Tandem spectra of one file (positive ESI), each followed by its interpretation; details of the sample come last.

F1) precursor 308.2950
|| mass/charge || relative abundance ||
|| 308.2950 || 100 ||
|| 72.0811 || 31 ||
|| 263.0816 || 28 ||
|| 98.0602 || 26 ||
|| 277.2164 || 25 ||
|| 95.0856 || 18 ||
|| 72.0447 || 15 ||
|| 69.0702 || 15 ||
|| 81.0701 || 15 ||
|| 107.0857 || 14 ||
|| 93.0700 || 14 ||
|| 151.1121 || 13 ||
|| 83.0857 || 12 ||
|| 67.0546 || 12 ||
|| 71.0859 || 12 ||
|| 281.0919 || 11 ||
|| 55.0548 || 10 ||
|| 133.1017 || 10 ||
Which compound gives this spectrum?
Tentative composition C20H38NO+. (p = 0.53). It comes off at 5.8 min.
Peak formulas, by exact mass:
308.2950 = C20H38NO+ (precursor)
151.1121 = C10H15O+
133.1017 = C10H13+
107.0857 = C8H11+
98.0602 = C5H8NO+
95.0856 = C7H11+
93.0700 = C7H9+
83.0857 = C6H11+
81.0701 = C6H9+
72.0811 = C4H10N+
72.0447 = C3H6NO+
71.0859 = C5H11+
69.0702 = C5H9+
67.0546 = C5H7+
55.0548 = C4H7+

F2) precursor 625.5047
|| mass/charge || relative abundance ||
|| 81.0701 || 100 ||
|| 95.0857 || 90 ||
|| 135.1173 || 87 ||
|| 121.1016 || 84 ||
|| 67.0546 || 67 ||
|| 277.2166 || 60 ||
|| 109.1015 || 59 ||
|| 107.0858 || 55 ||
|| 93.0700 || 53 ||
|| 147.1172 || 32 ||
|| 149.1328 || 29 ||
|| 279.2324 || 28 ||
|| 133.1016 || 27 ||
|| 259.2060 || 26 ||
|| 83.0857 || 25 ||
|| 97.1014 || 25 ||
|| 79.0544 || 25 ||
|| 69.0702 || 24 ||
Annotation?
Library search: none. Tentative formulas, best first: C37H69O7+, score 0.87. The first would be C37H68O7 as [M+H]+. Under C37H69O7+: main product ions: 279.2324 C18H31O2+, 277.2166 C18H29O2+, 259.2060 C18H27O+, 149.1328 C11H17+, 147.1172 C11H15+, 135.1173 C10H15+, 133.1016 C10H13+, 121.1016 C9H13+, 109.1015 C8H13+, 107.0858 C8H11+, 97.1014 C7H13+, 95.0857 C7H11+, 93.0700 C7H9+, 83.0857 C6H11+, 81.0701 C6H9+, 79.0544 C6H7+, 69.0702 C5H9+, 67.0546 C5H7+. It comes off at 5.8 min.

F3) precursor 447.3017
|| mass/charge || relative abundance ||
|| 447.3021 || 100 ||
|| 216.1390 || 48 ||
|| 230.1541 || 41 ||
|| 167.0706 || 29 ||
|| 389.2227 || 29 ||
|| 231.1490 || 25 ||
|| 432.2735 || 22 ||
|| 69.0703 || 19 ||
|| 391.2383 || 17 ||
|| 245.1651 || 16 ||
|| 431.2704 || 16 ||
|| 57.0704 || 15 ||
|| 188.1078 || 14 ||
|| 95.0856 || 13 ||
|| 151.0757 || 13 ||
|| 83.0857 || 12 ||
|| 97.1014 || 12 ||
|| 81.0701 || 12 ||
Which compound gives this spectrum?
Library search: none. Formula: undetermined. Neutral losses: C4H8 to 391.2383. Small ions: 97.1014 C7H13+, 95.0856 C7H11+, 83.0857 C6H11+, 81.0701 C6H9+, 69.0703 C5H9+, 57.0704 C4H9+. It comes off at 5.9 min.

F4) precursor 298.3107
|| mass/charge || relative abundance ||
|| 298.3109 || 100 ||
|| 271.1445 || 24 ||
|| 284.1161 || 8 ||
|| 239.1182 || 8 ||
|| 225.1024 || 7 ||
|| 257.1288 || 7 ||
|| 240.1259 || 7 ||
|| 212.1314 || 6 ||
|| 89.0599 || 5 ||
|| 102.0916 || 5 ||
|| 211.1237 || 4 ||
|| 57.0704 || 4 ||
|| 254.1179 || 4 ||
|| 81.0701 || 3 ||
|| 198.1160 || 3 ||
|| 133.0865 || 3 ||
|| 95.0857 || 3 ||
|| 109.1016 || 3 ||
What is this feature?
Tentative composition C19H40NO+. A better scan would help confirm this. It comes off at 5.9 min.

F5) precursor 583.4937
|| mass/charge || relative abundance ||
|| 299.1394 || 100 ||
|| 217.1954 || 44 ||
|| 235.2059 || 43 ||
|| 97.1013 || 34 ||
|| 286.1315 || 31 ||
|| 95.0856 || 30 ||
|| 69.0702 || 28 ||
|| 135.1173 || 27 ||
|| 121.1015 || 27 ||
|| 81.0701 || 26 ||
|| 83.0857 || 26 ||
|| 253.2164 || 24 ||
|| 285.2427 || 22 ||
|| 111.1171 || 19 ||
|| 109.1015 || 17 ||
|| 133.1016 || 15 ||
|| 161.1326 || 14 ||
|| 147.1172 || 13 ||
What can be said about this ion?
Tentative composition C35H67O6+. Another ion of the same compound would help confirm this. (p = 0.56). It comes off at 6.0 min.
Peak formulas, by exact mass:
285.2427 = C17H33O3+
253.2164 = C16H29O2+
235.2059 = C16H27O+
217.1954 = C16H25+
161.1326 = C12H17+
147.1172 = C11H15+
135.1173 = C10H15+
133.1016 = C10H13+
121.1015 = C9H13+
111.1171 = C8H15+
109.1015 = C8H13+
97.1013 = C7H13+
95.0856 = C7H11+
83.0857 = C6H11+
81.0701 = C6H9+
69.0702 = C5H9+

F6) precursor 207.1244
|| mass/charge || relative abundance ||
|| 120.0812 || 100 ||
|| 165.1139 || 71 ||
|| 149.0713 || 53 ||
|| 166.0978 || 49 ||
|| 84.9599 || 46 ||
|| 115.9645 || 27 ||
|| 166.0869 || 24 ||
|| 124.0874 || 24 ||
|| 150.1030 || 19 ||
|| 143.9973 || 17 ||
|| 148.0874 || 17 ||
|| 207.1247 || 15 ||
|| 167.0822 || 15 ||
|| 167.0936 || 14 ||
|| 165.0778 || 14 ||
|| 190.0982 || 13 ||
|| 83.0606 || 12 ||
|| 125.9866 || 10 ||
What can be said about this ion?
Tentative composition C10H15N4O+. (p = 0.50). It comes off at 6.0 min.
Peak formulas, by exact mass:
207.1247 = C10H15N4O+ (precursor)
190.0982 = C10H12N3O+ loss of NH3
167.0936 = C7H11N4O+ loss of C3H4
166.0978 = C8H12N3O+ loss of C2H3N
165.1139 = C8H13N4+ loss of C2H2O
165.0778 = C7H9N4O+ loss of C3H6
150.1030 = C8H12N3+ loss of C2H3NO
149.0713 = C8H9N2O+ loss of C2H6N2
148.0874 = C8H10N3+ loss of C2H5NO
124.0874 = C6H10N3+ loss of C4H5NO
120.0812 = C8H10N+ loss of C2H5N3O
83.0606 = C4H7N2+

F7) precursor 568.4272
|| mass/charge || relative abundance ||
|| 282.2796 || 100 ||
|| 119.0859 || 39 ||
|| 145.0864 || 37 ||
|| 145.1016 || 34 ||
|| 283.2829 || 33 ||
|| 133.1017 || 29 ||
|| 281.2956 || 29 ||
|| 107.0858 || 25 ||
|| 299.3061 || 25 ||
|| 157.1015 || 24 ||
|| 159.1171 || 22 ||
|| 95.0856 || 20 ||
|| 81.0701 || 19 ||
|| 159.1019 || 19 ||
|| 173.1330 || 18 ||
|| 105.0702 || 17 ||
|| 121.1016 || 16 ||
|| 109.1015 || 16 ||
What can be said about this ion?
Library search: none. Formula: undetermined. Small ions: 173.1330 C13H17+, 159.1171 C12H15+, 159.1019 C8H15O3+, 157.1015 C12H13+, 145.1016 C11H13+, 145.0864 C7H13O3+, 133.1017 C10H13+, 121.1016 C9H13+, 119.0859 C9H11+, 109.1015 C8H13+, 107.0858 C8H11+, 105.0702 C8H9+, 95.0856 C7H11+, 81.0701 C6H9+. It comes off at 6.1 min.

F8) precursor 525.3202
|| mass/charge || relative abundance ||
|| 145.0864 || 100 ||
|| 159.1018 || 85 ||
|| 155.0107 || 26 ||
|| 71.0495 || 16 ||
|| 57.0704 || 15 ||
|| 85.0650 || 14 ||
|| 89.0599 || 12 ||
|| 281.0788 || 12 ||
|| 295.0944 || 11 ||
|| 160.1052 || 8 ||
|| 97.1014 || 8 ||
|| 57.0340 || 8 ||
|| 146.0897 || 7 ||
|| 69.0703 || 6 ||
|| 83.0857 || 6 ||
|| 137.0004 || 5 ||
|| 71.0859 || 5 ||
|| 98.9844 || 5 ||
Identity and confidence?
Tentative composition C25H50O9P+. It comes off at 6.1 min.
Peak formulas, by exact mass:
295.0944 = C11H20O7P+
281.0788 = C10H18O7P+
159.1018 = C8H15O3+
155.0107 = C3H8O5P+
145.0864 = C7H13O3+
137.0004 = C3H6O4P+
98.9844 = H4O4P+
97.1014 = C7H13+
89.0599 = C4H9O2+
85.0650 = C5H9O+
83.0857 = C6H11+
71.0859 = C5H11+
71.0495 = C4H7O+
69.0703 = C5H9+
57.0704 = C4H9+
57.0340 = C3H5O+

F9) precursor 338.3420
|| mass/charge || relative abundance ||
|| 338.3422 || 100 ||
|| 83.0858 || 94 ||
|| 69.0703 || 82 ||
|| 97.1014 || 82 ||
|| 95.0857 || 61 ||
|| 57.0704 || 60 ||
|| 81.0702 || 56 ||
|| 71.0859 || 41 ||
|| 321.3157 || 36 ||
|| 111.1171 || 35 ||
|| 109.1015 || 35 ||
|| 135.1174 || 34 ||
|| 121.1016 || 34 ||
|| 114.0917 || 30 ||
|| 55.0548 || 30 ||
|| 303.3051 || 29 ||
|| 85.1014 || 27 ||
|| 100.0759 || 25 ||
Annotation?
C22H44NO+; most likely C22H43NO as [M+H]+. No structure assigned. Likely class: Fatty Acyls. (p = 0.94). It comes off at 6.1 min.
Peak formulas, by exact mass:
338.3422 = C22H44NO+ (precursor)
321.3157 = C22H41O+ loss of NH3
303.3051 = C22H39+ loss of H2O + NH3
135.1174 = C10H15+
121.1016 = C9H13+
114.0917 = C6H12NO+
111.1171 = C8H15+
109.1015 = C8H13+
100.0759 = C5H10NO+
97.1014 = C7H13+
95.0857 = C7H11+
85.1014 = C6H13+
83.0858 = C6H11+
81.0702 = C6H9+
71.0859 = C5H11+
69.0703 = C5H9+
57.0704 = C4H9+
55.0548 = C4H7+

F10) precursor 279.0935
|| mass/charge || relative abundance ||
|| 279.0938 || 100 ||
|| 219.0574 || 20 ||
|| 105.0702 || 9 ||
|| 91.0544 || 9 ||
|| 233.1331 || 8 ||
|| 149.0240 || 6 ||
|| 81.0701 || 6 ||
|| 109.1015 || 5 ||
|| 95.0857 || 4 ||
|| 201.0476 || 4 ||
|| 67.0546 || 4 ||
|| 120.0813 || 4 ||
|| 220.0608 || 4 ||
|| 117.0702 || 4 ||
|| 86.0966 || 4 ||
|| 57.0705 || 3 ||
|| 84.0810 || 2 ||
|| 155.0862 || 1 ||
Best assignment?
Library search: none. Tentative formulas, best first: C14H13F2N2O2+, score 0.18. Neutral losses: C6H6 to 201.0476. Small ions: 120.0813 C8H10N+, 95.0857 C7H11+, 91.0544 C7H7+, 86.0966 C5H12N+, 84.0810 C5H10N+, 81.0701 C6H9+, 67.0546 C5H7+, 57.0705 C4H9+. Possible markers: 120.0813 (phenylalanine immonium), 91.0544 (benzyl or tropylium), 86.0966 (leucine or isoleucine immonium). It comes off at 6.3 min.

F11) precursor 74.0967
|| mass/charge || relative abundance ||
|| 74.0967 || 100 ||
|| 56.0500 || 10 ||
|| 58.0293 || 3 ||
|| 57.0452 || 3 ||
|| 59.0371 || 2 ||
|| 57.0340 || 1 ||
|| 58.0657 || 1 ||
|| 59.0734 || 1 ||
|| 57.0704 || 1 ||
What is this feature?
C4H12N+; most likely C4H11N as [M+H]+. No structure assigned. It comes off at 6.3 min.

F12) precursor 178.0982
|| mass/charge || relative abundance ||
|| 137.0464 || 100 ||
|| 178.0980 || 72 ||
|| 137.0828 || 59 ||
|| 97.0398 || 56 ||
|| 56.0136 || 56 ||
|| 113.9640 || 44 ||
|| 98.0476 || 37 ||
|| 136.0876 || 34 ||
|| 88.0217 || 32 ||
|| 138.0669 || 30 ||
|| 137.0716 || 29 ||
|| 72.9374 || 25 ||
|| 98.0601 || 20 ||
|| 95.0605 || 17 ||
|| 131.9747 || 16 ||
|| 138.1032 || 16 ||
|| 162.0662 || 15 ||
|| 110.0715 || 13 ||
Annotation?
Tentative composition C9H12N3O+. The call may need more than this one scan. (p = 0.80). It comes off at 6.3 min.
Peak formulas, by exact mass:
178.0980 = C9H12N3O+ (precursor)
162.0662 = C8H8N3O+ loss of CH4
138.0669 = C6H8N3O+ loss of C3H4
137.0716 = C7H9N2O+ loss of C2H3N
136.0876 = C7H10N3+ loss of C2H2O
110.0715 = C5H8N3+ loss of C4H4O
98.0601 = C5H8NO+ loss of C4H4N2
97.0398 = C4H5N2O+ loss of C5H7N
95.0605 = C5H7N2+ loss of C4H5NO
56.0136 = C2H2NO+

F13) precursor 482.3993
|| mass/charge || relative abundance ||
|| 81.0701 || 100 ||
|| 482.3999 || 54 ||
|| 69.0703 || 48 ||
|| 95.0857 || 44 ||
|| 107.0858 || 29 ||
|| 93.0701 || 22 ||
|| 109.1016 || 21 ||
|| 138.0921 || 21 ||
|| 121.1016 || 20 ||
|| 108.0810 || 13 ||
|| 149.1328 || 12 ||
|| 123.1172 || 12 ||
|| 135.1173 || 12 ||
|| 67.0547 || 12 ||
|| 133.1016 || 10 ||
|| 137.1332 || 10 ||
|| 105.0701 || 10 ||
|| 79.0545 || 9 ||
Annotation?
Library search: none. Tentative formulas, best first: C32H52NO2+, score 0.90. Under C32H52NO2+: fragments: 149.1328 C11H17+, 138.0921 C8H12NO+, 137.1332 C10H17+, 135.1173 C10H15+, 133.1016 C10H13+, 123.1172 C9H15+, 121.1016 C9H13+, 109.1016 C8H13+, 108.0810 C7H10N+, 107.0858 C8H11+, 105.0701 C8H9+, 95.0857 C7H11+, 93.0701 C7H9+, 81.0701 C6H9+, 79.0545 C6H7+, 69.0703 C5H9+, 67.0547 C5H7+. It comes off at 6.4 min.

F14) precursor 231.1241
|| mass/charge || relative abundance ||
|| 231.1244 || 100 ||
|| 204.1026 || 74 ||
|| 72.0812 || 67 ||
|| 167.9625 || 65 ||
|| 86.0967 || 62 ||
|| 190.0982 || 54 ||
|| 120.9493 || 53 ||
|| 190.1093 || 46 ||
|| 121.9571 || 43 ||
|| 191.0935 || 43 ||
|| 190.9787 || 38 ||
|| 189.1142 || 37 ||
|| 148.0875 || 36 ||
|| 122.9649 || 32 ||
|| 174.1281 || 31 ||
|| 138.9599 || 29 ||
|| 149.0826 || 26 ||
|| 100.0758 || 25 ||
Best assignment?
Tentative composition C12H15N4O+. The call may need more than this one scan. It comes off at 6.5 min.

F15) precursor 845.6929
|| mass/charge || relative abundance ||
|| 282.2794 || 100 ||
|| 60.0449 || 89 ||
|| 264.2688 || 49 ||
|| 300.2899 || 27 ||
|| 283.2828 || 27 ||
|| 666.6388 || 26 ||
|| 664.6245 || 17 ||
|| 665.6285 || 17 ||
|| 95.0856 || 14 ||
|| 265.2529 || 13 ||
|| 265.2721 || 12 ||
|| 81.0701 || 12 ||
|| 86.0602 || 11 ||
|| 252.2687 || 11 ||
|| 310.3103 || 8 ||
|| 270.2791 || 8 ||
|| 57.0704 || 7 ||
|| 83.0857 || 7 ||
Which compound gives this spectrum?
Probably HexCer 42:1;O4, C48H93NO10, as [M+H]+. The selected precursor is its M+1 isotope peak. (p = 0.80). It comes off at 6.6 min.

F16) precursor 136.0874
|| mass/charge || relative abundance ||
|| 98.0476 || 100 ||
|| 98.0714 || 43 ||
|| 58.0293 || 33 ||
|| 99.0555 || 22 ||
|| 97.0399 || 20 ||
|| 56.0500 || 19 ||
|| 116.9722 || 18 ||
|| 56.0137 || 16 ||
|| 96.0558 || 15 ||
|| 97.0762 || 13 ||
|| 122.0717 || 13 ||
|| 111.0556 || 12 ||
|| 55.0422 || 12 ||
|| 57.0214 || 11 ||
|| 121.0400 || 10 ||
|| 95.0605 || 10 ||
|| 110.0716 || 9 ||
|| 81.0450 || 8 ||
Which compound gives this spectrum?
Tentative composition C7H10N3+. A better scan would help confirm this. Some main peaks are unassigned, so the spectrum may be mixed. It comes off at 6.6 min.

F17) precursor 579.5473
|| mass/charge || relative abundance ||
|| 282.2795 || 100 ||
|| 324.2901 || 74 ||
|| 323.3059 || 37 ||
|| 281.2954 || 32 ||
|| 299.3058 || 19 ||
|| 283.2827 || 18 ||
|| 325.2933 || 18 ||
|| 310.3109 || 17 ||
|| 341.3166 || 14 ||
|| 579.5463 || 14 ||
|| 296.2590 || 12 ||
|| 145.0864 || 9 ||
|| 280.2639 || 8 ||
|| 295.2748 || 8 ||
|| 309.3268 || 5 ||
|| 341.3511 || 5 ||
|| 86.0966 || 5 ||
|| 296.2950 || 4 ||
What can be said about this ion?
C36H71N2O3+; most likely C36H70N2O3 as [M+H]+. No structure assigned. (p = 0.84). It comes off at 6.8 min.
Possible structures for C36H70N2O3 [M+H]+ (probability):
CCCCCCCCCCCCCCCC(=O)NCCN(C(C)=O)C(=O)CCCCCCCCCCCCCCC (in silico): 13%
CCCCCCCCCCCCCCCC(=O)N(CCNC(C)=O)C(=O)CCCCCCCCCCCCCCC (in silico): 3%
not listed: 84%
Peak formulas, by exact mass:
579.5463 = C36H71N2O3+ (precursor)
341.3166 = C20H41N2O2+
324.2901 = C20H38NO2+
323.3059 = C20H39N2O+
310.3109 = C20H40NO+
309.3268 = C20H41N2+
299.3058 = C18H39N2O+
296.2950 = C19H38NO+
296.2590 = C18H34NO2+
295.2748 = C18H35N2O+
282.2795 = C18H36NO+
281.2954 = C18H37N2+
280.2639 = C18H34NO+
145.0864 = C7H13O3+
86.0966 = C5H12N+

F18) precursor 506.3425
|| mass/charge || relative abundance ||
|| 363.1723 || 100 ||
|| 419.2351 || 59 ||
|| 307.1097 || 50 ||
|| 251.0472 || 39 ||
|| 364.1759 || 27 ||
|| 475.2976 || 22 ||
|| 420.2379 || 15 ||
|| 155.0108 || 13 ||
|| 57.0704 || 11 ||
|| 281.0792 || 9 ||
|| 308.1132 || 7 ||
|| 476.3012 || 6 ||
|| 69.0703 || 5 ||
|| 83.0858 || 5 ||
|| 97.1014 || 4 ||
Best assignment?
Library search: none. Formula: undetermined. Small ions: 69.0703 C5H9+, 57.0704 C4H9+. It comes off at 6.8 min.

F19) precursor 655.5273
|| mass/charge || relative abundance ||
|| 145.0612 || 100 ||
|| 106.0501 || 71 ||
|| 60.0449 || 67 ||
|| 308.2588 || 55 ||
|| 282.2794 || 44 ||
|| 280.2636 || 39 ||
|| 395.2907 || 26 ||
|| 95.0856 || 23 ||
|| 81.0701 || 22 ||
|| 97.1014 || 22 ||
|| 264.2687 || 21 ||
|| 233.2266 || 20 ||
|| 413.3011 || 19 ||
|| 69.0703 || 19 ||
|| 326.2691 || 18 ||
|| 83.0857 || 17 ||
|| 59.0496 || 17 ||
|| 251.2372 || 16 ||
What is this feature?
C37H71N2O7+; most likely C37H70N2O7 as [M+H]+. No structure assigned. (p = 0.97). It comes off at 6.9 min.
Possible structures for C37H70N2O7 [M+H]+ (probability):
CC(C)CCCCCCCCCCCC(=O)OC(CCCCCCCCCCCC(C)C)CC(=O)NCC(=O)NC(CO)C(=O)O: 30%
NAGlySer 15:0/17:0, CCCCCCCCCCCCCCC(=O)OC(CCCCCCCC)CCCCCCCC(=O)NCC(=O)NC(CO)C(=O)O: 3%
not listed: 67%
Peak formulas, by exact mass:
413.3011 = C22H41N2O5+
395.2907 = C22H39N2O4+
326.2691 = C19H36NO3+
308.2588 = C19H34NO2+
282.2794 = C18H36NO+
280.2636 = C18H34NO+
264.2687 = C18H34N+
251.2372 = C17H31O+
233.2266 = C17H29+
145.0612 = C5H9N2O3+
106.0501 = C3H8NO3+
97.1014 = C7H13+
95.0856 = C7H11+
83.0857 = C6H11+
81.0701 = C6H9+
69.0703 = C5H9+
60.0449 = C2H6NO+
59.0496 = C3H7O+

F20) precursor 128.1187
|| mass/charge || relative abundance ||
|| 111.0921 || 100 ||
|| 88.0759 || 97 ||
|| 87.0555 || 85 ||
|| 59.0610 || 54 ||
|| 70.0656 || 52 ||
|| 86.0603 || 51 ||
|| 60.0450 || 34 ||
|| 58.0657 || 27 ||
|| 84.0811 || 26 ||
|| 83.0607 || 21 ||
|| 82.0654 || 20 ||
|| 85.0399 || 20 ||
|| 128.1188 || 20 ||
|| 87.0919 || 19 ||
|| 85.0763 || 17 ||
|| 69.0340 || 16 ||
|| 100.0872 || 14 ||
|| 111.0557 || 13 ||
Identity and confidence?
Tentative composition C6H14N3+. Another ion of the same compound would help confirm this. (p = 0.81). It comes off at 7.1 min.
Peak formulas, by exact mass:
128.1188 = C6H14N3+ (precursor)
111.0921 = C6H11N2+ loss of NH3
100.0872 = C4H10N3+ loss of C2H4
87.0919 = C4H11N2+ loss of C2H3N
85.0763 = C4H9N2+ loss of C2H5N
84.0811 = C5H10N+ loss of CH4N2
83.0607 = C4H7N2+ loss of C2H7N
82.0654 = C5H8N+ loss of CH6N2
70.0656 = C4H8N+ loss of C2H6N2
59.0610 = C2H7N2+ loss of C4H7N
58.0657 = C3H8N+ loss of C3H6N2

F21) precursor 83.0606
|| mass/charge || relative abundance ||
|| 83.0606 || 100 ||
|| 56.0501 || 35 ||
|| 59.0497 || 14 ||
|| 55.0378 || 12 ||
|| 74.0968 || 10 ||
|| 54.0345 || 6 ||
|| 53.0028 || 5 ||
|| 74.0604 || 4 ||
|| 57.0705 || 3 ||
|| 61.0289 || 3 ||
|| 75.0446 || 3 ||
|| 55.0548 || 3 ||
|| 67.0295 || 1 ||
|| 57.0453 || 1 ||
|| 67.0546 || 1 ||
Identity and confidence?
C4H7N2+; most likely C4H6N2 as [M+H]+. No structure assigned. It comes off at 7.1 min.

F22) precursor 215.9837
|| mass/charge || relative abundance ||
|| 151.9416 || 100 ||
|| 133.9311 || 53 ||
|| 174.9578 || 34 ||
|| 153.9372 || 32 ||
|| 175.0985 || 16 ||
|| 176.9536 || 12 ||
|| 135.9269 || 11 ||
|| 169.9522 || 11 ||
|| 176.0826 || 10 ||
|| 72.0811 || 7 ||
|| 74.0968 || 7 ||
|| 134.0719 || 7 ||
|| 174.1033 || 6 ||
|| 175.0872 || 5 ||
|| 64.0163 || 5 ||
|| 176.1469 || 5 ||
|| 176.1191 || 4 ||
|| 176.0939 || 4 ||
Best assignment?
Likely inorganic or metal-containing ion. (p = 0.80). It comes off at 7.2 min.

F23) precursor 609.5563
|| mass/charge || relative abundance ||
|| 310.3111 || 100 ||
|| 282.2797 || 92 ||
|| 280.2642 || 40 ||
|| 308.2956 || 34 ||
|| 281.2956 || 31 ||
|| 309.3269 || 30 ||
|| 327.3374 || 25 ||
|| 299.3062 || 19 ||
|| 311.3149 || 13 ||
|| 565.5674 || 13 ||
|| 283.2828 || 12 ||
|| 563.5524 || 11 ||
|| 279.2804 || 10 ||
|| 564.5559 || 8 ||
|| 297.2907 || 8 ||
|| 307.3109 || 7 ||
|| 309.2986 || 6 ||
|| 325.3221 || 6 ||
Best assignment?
Tentative composition C37H73N2O4+. (p = 0.51). It comes off at 7.2 min.
Peak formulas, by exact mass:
565.5674 = C36H73N2O2+ loss of CO2
563.5524 = C36H71N2O2+ loss of CH2O2
327.3374 = C20H43N2O+
325.3221 = C20H41N2O+
310.3111 = C20H40NO+
309.3269 = C20H41N2+
308.2956 = C20H38NO+
307.3109 = C20H39N2+
299.3062 = C18H39N2O+
297.2907 = C18H37N2O+
282.2797 = C18H36NO+
281.2956 = C18H37N2+
280.2642 = C18H34NO+
279.2804 = C18H35N2+

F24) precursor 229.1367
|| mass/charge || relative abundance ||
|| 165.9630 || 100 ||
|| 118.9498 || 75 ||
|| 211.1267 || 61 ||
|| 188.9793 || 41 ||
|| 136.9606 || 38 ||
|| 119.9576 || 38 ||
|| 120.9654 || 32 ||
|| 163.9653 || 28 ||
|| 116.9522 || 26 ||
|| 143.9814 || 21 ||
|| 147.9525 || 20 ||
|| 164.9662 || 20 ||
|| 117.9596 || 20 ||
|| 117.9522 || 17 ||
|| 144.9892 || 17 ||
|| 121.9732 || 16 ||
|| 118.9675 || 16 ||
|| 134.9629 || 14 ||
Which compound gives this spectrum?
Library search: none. Formula: undetermined. Neutral losses: H2O to 211.1267. It comes off at 7.2 min.

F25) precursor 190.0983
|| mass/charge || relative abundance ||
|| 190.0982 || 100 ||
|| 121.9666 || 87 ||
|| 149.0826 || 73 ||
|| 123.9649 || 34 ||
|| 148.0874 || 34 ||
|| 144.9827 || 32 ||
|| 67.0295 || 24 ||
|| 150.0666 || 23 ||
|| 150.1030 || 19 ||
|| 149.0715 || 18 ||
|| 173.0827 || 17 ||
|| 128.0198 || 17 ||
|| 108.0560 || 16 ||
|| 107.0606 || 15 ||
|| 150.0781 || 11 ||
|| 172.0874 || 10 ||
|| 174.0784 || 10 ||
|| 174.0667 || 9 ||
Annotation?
Tentative composition C10H12N3O+. The call may need more than this one scan. It comes off at 7.4 min.

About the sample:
Organism or sample type: Mus musculus
Instrument: Q Exactive
Sample: material: feces
Title: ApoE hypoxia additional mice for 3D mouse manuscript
Keywords: bile acids, murine
